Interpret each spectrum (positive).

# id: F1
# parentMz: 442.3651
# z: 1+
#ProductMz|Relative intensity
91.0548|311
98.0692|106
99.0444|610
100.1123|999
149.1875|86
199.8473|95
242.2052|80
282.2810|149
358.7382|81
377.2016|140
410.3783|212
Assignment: Low-mass fragments fit 100.1123 C6H14N+, 99.0444 C5H7O2+, 91.0548 C7H7+. Candidate ion formulas, none certain: C24H48N3O4+ (score 0.37, explains 46%). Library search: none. Eluted at 544 s.

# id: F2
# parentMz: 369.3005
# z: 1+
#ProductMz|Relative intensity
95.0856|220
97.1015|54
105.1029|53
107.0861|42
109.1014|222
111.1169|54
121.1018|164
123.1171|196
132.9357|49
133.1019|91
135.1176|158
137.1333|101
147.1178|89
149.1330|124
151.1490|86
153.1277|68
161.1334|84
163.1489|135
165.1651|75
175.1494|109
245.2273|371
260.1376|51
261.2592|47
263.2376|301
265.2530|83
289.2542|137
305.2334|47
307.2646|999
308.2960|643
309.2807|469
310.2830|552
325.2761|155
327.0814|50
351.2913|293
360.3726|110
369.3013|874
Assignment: Composition C22H41O4+; not identified further. (p = 0.99). Eluted at 561 s.
Peak assignments: 369.3013: C22H41O4+ precursor | 351.2913: C22H39O3+ (loss of H2O) | 309.2807: C20H37O2+ (loss of C2H4O2) | 307.2646: C20H35O2+ (loss of C2H6O2) | 289.2542: C20H33O+ (loss of C2H8O3) | 265.2530: C18H33O+ | 263.2376: C18H31O+ | 261.2592: C19H33+ | 175.1494: C13H19+ | 165.1651: C12H21+ | 163.1489: C12H19+ | 161.1334: C12H17+ | 153.1277: C10H17O+ | 151.1490: C11H19+ | 149.1330: C11H17+ | 147.1178: C11H15+ | 137.1333: C10H17+ | 135.1176: C10H15+ | 133.1019: C10H13+ | 123.1171: C9H15+ | 121.1018: C9H13+ | 111.1169: C8H15+ | 109.1014: C8H13+ | 107.0861: C8H11+ | 97.1015: C7H13+ | 95.0856: C7H11+
Candidates for C22H40O4 [M+H]+, with the chance of each: 2-(2-hydroxyethoxy)ethyl (9Z,12Z)-octadeca-9,12-dienoate, CCCCCC=CCC=CCCCCCCCC(=O)OCCOCCO, p=0.24 | not listed, p=0.76

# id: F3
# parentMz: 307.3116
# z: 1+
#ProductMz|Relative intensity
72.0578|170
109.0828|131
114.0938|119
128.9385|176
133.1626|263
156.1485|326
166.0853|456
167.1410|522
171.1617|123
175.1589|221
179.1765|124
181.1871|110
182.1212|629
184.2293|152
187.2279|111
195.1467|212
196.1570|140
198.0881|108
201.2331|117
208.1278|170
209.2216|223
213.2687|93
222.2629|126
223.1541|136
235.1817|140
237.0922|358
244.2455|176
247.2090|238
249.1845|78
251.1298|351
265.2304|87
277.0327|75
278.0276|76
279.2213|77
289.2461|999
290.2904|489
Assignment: Ion formula probably C20H39N2+. Much of the strong signal is not assigned to this ion. Eluted at 542 s.

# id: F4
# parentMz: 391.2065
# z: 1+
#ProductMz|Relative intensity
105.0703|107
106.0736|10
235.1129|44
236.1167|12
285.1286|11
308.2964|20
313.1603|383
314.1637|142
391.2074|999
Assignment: Precursor loses C6H6 to 313.1603. Low-mass fragments fit 105.0703 C8H9+. No formula scored well. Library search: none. Eluted at 539 s.

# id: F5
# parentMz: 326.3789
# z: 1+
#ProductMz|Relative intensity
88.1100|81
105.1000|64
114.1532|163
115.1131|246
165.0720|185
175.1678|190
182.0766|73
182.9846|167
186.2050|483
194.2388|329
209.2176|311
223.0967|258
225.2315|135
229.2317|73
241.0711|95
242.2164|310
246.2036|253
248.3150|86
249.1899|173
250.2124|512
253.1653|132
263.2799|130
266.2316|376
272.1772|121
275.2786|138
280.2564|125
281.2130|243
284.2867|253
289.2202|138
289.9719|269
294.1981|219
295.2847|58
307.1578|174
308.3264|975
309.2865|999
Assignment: Ion formula probably C22H48N+. A better scan would help confirm this. Much of the strong signal is not assigned to this ion. Eluted at 546 s.

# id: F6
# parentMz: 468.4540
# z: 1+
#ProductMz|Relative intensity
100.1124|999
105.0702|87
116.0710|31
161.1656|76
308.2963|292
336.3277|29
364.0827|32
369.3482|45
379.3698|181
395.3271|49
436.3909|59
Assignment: Candidate ion formulas, none certain: C28H58N3O2+ (score 0.63, explains 80%). Top candidate: [M+H]+ of C28H57N3O2. If C28H58N3O2+: main product ions: 379.3698 C24H47N2O+, 369.3482 C22H45N2O2+, 308.2963 C20H38NO+, 161.1656 C8H21N2O+, 105.0702 C8H9+, 100.1124 C6H14N+. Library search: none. Eluted at 556 s.

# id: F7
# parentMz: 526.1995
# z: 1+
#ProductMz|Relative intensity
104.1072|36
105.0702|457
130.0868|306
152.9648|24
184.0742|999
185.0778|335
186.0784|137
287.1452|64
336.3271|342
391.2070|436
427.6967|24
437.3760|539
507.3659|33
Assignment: Low-mass fragments fit 130.0868 C6H12NO2+, 105.0702 C8H9+. No formula scored well. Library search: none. Eluted at 541 s.

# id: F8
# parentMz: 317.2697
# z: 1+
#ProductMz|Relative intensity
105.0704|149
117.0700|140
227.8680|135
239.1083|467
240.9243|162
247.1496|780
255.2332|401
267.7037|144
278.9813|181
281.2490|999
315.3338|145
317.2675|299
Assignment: C18H37O4+; most likely C18H36O4 as [M+H]+. No structure assigned. Eluted at 524 s.

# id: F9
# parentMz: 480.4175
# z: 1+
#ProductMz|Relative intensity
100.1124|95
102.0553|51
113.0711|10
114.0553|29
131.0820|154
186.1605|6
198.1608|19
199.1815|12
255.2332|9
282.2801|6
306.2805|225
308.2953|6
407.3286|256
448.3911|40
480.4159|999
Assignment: C28H54N3O3+; most likely C28H53N3O3 as [M+H]+. No structure assigned. (p = 0.77). Eluted at 525 s.
Peak assignments: 480.4159: C28H54N3O3+ precursor | 448.3911: C27H50N3O2+ (loss of CH4O) | 407.3286: C24H43N2O3+ (loss of C4H11N) | 306.2805: C20H36NO+ | 199.1815: C11H23N2O+ | 198.1608: C10H20N3O+ | 131.0820: C5H11N2O2+ | 114.0553: C5H8NO2+ | 102.0553: C4H8NO2+ | 100.1124: C6H14N+

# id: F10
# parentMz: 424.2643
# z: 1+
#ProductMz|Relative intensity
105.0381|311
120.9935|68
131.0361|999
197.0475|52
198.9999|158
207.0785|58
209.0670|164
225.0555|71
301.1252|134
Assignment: Composition C30H34NO+; not identified further. A better scan would help confirm this. (p = 0.98). Eluted at 560 s.

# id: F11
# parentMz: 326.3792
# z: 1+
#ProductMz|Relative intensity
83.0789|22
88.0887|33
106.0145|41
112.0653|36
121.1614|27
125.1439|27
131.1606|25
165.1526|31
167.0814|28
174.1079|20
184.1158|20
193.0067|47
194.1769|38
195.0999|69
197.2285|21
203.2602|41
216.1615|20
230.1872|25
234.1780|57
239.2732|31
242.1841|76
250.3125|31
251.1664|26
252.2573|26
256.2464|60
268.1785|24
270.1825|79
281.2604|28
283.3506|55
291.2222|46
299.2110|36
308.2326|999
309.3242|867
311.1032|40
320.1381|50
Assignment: Ion formula probably C22H48N+. A better scan would help confirm this. Much of the strong signal is not assigned to this ion. Eluted at 556 s.

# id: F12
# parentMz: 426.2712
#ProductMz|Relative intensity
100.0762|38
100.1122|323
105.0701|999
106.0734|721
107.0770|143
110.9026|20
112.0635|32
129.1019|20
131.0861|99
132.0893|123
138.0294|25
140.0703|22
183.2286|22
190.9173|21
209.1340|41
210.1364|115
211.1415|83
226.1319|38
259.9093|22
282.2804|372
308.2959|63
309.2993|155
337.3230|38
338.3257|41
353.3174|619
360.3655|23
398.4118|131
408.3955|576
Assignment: Low-mass fragments fit 131.0861 C10H11+, 105.0701 C8H9+, 100.1122 C6H14N+. No formula scored well. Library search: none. Eluted at 559 s.

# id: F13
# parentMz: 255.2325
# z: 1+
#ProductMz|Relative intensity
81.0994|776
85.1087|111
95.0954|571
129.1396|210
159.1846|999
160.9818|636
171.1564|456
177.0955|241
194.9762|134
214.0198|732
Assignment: Composition C16H31O2+; not identified further. A better scan would help confirm this. Much of the strong signal is not assigned to this ion. Eluted at 522 s.

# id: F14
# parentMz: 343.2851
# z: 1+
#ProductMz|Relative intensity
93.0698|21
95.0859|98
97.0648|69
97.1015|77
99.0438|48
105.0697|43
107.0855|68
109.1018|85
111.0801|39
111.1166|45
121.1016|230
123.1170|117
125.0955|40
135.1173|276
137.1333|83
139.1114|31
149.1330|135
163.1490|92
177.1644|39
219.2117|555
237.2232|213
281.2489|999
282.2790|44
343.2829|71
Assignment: Tentatively 2-(2-hydroxyethoxy)ethyl (Z)-hexadec-9-enoate, CCCCCCC=CCCCCCCCC(=O)OCCOCCO or a related isomer (C20H38O4, [M+H]+). Likely class: Fatty Acyls. (p = 0.61). Eluted at 533 s.
Peak assignments: 343.2829: C20H39O4+ precursor | 281.2489: C18H33O2+ (loss of C2H6O2) | 163.1490: C12H19+ | 149.1330: C11H17+ | 137.1333: C10H17+ | 135.1173: C10H15+ | 123.1170: C9H15+ | 121.1016: C9H13+ | 111.1166: C8H15+ | 109.1018: C8H13+ | 107.0855: C8H11+ | 105.0697: C8H9+ | 99.0438: C5H7O2+ | 97.1015: C7H13+ | 97.0648: C6H9O+ | 95.0859: C7H11+
Candidates for C20H38O4 [M+H]+, with the chance of each: 2-(2-hydroxyethoxy)ethyl (Z)-hexadec-9-enoate, CCCCCCC=CCCCCCCCC(=O)OCCOCCO, p=0.61 | not listed, p=0.39

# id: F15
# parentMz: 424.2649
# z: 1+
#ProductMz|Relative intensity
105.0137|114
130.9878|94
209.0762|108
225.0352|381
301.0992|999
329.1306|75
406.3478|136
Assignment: Composition C30H34NO+; not identified further. A better scan would help confirm this. Much of the strong signal is not assigned to this ion. Eluted at 551 s.

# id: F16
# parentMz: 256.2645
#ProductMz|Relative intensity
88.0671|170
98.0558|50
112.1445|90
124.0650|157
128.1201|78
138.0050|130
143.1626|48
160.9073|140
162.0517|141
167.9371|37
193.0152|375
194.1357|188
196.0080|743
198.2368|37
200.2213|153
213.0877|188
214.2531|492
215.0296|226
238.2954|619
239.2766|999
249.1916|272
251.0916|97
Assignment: Ion formula probably C16H34NO+. A better scan would help confirm this. Much of the strong signal is not assigned to this ion. Eluted at 552 s.

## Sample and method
Organism or sample type: Homo sapiens
Mass spectrometer: LTQ Orbitrap Velos
Preparation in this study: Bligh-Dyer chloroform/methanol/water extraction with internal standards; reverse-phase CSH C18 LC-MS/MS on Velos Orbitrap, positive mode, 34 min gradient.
This injection: strain: HEK293T-ACE2; material: cells; treatment: SARS-CoV-2 infection (USA-WA1/2020)
Project: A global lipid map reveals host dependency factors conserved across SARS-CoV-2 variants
